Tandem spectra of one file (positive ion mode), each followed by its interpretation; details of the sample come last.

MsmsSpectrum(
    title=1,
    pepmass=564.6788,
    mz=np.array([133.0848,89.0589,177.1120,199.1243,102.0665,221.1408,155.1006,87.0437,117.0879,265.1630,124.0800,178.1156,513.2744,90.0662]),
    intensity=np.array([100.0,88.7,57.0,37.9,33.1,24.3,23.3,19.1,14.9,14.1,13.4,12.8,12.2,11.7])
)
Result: Small ions: 89.0589 C4H9O2+, 87.0437 C4H7O2+. No confident formula. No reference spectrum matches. Elutes at 4.1 min.

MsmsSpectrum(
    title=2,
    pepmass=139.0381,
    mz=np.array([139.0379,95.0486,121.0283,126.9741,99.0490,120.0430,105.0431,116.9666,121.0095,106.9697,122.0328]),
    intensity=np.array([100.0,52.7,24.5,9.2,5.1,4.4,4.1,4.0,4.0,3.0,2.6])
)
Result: Precursor loses H2O to 121.0283, CO2 to 95.0486. Small ions: 95.0486 C6H7O+. No confident formula. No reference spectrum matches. Elutes at 4.4 min.

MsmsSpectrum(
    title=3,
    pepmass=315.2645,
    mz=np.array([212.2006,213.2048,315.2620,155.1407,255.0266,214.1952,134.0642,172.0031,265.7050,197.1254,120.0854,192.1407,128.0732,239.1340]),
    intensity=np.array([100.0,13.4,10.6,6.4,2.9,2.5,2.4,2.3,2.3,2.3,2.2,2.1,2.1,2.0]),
    ann=["C13H26NO+","","precursor","","","","","","","","","","",""]
)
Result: [M+H]+ of C17H34N2O3; best candidate, uncertain: 2-[3-(decanoylamino)propyl-dimethylazaniumyl]acetate, CCCCCCCCCC(=O)NCCC[N+](C)(C)CC(=O)[O-]. This scan alone may not settle the call. (p = 0.62). Elutes at 4.2 min.
Chance of each structure for C17H34N2O3 [M+H]+: 2-[3-(decanoylamino)propyl-dimethylazaniumyl]acetate, CCCCCCCCCC(=O)NCCC[N+](C)(C)CC(=O)[O-], p=0.62; other, p=0.38

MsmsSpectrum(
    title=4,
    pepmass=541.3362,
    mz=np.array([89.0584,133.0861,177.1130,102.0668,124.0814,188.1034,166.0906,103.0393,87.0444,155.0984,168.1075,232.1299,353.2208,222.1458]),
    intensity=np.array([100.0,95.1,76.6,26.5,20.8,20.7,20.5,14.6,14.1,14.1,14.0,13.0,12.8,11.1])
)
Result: Small ions: 133.0861 C6H13O3+, 87.0444 C4H7O2+. No confident formula. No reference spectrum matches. Elutes at 4.0 min.

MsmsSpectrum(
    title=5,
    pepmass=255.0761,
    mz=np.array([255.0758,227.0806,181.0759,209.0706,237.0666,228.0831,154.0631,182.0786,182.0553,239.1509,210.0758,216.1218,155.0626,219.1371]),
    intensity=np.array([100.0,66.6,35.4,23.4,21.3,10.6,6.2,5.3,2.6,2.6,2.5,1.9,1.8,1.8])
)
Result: Precursor loses CO to 227.0806, CH2O2 to 209.0706, C2H2O3 to 181.0759. Candidate ion formulas, none certain: C14H11N2O3+ 0.92. Top candidate: [M+H]+ of C14H10N2O3. If C14H11N2O3+: assigned ions: 227.0806 C13H11N2O2+, 209.0706 C13H9N2O+, 181.0759 C12H9N2+. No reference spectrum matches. Elutes at 4.3 min.

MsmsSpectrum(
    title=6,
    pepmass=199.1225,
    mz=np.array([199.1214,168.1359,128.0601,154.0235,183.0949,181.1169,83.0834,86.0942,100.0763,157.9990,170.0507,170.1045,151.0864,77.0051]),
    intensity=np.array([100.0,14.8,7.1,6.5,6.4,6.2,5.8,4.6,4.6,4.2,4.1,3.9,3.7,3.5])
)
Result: No confident formula. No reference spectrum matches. Elutes at 4.4 min.

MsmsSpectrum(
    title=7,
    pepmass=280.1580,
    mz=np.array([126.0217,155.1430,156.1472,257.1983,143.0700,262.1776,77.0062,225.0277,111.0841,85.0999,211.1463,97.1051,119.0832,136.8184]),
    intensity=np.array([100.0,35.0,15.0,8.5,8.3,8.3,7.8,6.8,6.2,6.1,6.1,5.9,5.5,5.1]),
    ann=["C2H8NO3S+","C10H19O+","","","C7H11O3+","","C2H5OS+","","","","","","",""]
)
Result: [M+H]+ of C12H25NO4S; a weak lead is Tau-C10:0, CCCCCCCCCC(=O)NCCS(=O)(=O)O or something close to it. Class: Fatty Acyls. (p = 0.57). Elutes at 4.1 min.
Chance of each structure for C12H25NO4S [M+H]+: Tau-C10:0, CCCCCCCCCC(=O)NCCS(=O)(=O)O, p=0.34; other, p=0.66

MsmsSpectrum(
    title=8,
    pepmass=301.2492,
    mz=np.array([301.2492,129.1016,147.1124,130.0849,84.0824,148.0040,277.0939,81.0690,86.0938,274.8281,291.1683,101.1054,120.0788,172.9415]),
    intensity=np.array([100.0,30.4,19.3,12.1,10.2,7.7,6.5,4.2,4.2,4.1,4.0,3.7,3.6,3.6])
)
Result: [M+H]+ of C16H32N2O3; a weak lead is Lys-C10:0, CCCCCCCCCC(=O)NC(CCCCN)C(=O)O or something close to it. Elutes at 4.2 min.

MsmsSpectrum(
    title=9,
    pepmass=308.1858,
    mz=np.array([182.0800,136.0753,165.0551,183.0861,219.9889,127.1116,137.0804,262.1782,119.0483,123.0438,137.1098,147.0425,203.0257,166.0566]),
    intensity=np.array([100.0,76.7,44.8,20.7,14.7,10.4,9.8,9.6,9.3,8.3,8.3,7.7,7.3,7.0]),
    ann=["C9H12NO3+","","","","","C8H15O+","","","C8H7O+","C7H7O2+","","","",""]
)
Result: Best ion formula, uncertain: C17H26NO4+. This ion alone may not settle the call. (p = 0.79). Elutes at 4.4 min.

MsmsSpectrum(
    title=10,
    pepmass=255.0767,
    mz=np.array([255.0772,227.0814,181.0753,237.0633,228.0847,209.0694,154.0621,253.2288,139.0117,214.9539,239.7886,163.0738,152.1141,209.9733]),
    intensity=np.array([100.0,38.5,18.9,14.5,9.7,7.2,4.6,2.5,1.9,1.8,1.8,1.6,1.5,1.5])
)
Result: Precursor loses CO to 227.0814, CH2O2 to 209.0694, C2H2O3 to 181.0753. No confident formula. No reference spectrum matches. Elutes at 4.3 min.

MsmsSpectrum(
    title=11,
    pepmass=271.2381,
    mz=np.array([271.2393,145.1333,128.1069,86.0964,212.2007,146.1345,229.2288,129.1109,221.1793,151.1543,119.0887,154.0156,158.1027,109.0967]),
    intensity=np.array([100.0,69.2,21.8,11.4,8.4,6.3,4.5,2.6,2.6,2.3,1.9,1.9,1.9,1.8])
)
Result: Candidate ion formulas, none certain: C15H31N2O2+ 0.74. Top candidate: [M+H]+ of C15H30N2O2. If C15H31N2O2+: peaks explained: 212.2007 C13H26NO+, 145.1333 C7H17N2O+, 128.1069 C7H14NO+, 86.0964 C5H12N+. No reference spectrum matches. Elutes at 4.3 min.

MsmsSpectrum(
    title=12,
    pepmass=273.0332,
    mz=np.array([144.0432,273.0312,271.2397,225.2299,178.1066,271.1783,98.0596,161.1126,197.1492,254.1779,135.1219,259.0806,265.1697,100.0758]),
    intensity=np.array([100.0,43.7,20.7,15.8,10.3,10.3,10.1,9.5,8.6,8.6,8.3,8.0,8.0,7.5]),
    ann=["C9H6NO+","precursor","","","","","","","","","","","",""]
)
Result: Best ion formula, uncertain: C13H9N2O3S+. This scan alone may not settle the call. (p = 0.73). Elutes at 4.2 min.
Chance of each structure for C13H8N2O3S [M+H]+: Indolokine A5, O=C(O)c1csc(C(=O)c2c[nH]c3ccccc23)n1, p=0.25; 1H-indole-3-carbonyl 1,3-thiazole-4-carboxylate, O=C(OC(=O)c1c[nH]c2ccccc12)c1cscn1, p=0.05; other, p=0.70

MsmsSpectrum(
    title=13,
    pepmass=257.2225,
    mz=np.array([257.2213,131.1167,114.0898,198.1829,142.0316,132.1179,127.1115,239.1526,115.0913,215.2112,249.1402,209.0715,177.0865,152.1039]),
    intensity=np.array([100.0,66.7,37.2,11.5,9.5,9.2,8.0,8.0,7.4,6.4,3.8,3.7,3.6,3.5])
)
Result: Best ion formula, uncertain: C14H29N2O2+. Elutes at 4.2 min.

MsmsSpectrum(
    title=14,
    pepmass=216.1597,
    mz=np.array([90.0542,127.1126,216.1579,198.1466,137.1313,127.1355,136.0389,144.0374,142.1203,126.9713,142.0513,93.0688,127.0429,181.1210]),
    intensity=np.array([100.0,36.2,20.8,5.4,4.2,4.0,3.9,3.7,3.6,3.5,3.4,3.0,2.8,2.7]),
    ann=["C3H8NO2+","","precursor","","C10H17+ loss of CH5NO3","","","","","","","","",""]
)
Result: Ion formula C11H22NO3+; adduct and structure open. This scan alone may not settle the call. (p = 0.94). Elutes at 4.2 min.

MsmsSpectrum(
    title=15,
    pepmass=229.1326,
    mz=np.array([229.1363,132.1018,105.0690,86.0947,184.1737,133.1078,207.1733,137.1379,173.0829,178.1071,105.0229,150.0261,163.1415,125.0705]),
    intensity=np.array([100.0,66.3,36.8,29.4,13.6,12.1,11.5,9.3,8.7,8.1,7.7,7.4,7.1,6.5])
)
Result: Small ions: 125.0705 C6H9N2O+, 105.0690 C8H9+. No confident formula. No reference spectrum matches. Elutes at 4.4 min.

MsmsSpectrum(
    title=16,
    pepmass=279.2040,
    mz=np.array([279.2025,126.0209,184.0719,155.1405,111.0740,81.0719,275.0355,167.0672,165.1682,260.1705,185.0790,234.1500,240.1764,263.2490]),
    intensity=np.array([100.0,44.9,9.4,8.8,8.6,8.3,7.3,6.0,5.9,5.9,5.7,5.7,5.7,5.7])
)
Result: Best ion formula, uncertain: C14H28N2NaO2+. This ion alone may not settle the call. Elutes at 4.1 min.

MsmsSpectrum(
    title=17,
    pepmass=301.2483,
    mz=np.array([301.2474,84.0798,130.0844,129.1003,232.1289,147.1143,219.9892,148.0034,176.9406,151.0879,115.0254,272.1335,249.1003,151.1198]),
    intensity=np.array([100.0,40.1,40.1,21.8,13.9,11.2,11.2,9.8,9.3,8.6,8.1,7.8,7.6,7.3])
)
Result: [M+H]+ of C16H32N2O3; probably Lys-C10:0, CCCCCCCCCC(=O)NC(CCCCN)C(=O)O or a near isomer. Elutes at 4.2 min.

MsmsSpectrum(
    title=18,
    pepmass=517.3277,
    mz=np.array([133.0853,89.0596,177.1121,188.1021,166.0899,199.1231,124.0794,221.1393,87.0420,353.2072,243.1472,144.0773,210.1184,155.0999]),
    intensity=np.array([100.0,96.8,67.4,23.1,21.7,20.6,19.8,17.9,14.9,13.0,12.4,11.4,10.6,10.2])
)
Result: Small ions: 133.0853 C6H13O3+, 89.0596 C4H9O2+. No confident formula. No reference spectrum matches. Elutes at 4.0 min.

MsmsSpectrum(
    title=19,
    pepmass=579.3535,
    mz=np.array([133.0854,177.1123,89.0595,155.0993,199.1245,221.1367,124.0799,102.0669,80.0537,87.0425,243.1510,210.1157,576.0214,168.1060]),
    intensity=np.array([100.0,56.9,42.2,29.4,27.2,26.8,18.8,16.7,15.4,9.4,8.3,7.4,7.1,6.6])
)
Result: Best ion formula, uncertain: C32H51O9+. This scan alone may not settle the call. (p = 0.82). Elutes at 4.1 min.

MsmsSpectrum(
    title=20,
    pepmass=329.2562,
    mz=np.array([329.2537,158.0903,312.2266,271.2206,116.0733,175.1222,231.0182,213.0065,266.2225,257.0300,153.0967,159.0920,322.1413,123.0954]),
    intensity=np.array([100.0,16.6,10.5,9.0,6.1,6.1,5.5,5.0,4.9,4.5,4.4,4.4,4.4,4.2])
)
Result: Best ion formula, uncertain: C16H33N4O3+. This scan alone may not settle the call. Elutes at 4.4 min.

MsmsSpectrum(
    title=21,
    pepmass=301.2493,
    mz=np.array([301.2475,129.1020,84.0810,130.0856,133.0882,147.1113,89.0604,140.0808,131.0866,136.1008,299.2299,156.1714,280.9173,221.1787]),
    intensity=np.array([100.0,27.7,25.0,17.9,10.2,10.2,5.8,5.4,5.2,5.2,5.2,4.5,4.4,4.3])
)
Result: [M+H]+ of C16H32N2O3; a weak lead is Lys-C10:0, CCCCCCCCCC(=O)NC(CCCCN)C(=O)O or something close to it. Elutes at 4.2 min.

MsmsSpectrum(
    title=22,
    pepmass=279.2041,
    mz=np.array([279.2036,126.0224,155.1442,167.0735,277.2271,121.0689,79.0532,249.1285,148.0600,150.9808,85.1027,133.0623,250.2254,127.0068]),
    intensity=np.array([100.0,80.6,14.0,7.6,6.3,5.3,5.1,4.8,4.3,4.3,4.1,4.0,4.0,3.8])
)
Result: Ion formula C14H28N2NaO2+; adduct and structure open. This ion alone may not settle the call. Elutes at 4.2 min.

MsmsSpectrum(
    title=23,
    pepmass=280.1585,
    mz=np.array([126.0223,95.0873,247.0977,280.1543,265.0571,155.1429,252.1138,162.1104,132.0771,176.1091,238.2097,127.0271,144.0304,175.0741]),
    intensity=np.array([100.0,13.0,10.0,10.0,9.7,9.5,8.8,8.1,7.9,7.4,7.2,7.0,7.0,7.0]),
    ann=["C2H8NO3S+","","","precursor","","C10H19O+","","","","C8H18NOS+","","","",""]
)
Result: [M+H]+ of C12H25NO4S; a weak lead is Tau-C10:0, CCCCCCCCCC(=O)NCCS(=O)(=O)O or something close to it. Class: Fatty Acyls. (p = 0.56). Elutes at 4.2 min.
Chance of each structure for C12H25NO4S [M+H]+: Tau-C10:0, CCCCCCCCCC(=O)NCCS(=O)(=O)O, p=0.23; other, p=0.77

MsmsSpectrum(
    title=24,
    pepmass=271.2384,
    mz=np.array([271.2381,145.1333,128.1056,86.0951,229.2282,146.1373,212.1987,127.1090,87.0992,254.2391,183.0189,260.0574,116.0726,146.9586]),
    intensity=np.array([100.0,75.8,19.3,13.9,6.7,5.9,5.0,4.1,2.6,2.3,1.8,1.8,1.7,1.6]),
    ann=["precursor","C7H17N2O+","C7H14NO+","","","","","","","","","","",""]
)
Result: Ion C15H31N2O2+, likely [M+H]+ of C15H30N2O2; structure open. This scan alone may not settle the call. (p = 0.70). Elutes at 4.3 min.
Chance of each structure for C15H30N2O2 [M+H]+: CCCCCCCC(=O)NCCCCCNC(C)=O (in silico), p=0.11; other, p=0.89

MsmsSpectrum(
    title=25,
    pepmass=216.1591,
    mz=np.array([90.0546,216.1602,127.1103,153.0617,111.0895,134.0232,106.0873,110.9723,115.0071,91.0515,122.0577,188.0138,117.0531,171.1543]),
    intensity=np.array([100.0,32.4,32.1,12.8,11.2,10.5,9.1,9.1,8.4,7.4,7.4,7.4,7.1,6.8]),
    ann=["C3H8NO2+","precursor","","","","","","","","","","","",""]
)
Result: Ion C11H22NO3+, likely [M+H]+ of C11H21NO3; structure open. Class: Carboxylic acids and derivatives. (p = 0.76). Elutes at 4.3 min.
Chance of each structure for C11H21NO3 [M+H]+: Ala-C8:0, CCCCCCCC(=O)NC(C)C(=O)O, p=0.13; other, p=0.87

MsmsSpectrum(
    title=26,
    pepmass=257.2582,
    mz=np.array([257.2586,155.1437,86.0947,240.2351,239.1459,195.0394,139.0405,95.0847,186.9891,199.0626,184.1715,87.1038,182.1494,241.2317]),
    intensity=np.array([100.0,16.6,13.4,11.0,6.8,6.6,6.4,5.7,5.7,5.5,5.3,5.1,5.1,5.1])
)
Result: Ion formula C15H33N2O+; adduct and structure open. This scan alone may not settle the call. Elutes at 4.4 min.

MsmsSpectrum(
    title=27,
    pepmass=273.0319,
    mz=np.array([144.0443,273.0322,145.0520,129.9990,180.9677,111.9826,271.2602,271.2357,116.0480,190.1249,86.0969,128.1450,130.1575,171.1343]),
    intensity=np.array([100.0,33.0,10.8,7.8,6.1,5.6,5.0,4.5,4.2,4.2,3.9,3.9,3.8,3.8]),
    ann=["C9H6NO+","precursor","C9H7NO+•","","","","","","","","","","",""]
)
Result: Best ion formula, uncertain: C13H9N2O3S+. This scan alone may not settle the call. (p = 0.71). Elutes at 4.2 min.
Chance of each structure for C13H8N2O3S [M+H]+: Indolokine A5, O=C(O)c1csc(C(=O)c2c[nH]c3ccccc23)n1, p=0.25; 1H-indole-3-carbonyl 1,3-thiazole-4-carboxylate, O=C(OC(=O)c1c[nH]c2ccccc12)c1cscn1, p=0.05; other, p=0.70

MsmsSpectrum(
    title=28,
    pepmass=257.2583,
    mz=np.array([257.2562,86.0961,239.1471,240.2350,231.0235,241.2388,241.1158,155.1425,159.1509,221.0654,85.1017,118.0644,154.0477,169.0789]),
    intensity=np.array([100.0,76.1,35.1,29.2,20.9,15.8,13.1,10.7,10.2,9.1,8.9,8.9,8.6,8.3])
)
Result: Small ions: 155.1425 C10H19O+, 86.0961 C5H12N+. No confident formula. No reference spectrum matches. Elutes at 4.4 min.

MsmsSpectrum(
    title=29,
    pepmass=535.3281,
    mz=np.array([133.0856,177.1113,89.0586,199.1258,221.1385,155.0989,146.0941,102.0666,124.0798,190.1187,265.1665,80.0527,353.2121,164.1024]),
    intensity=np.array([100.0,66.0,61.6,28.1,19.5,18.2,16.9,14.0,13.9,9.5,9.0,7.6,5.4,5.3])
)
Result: Best ion formula, uncertain: C30H47O8+. This scan alone may not settle the call. (p = 0.79). Elutes at 4.0 min.

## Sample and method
Species: Homo sapiens
Mass spectrometer: maXis
Study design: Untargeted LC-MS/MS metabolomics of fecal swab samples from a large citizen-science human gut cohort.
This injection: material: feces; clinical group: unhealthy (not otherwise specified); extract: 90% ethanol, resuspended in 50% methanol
Study: AmericanGut3K dataset
MassIVE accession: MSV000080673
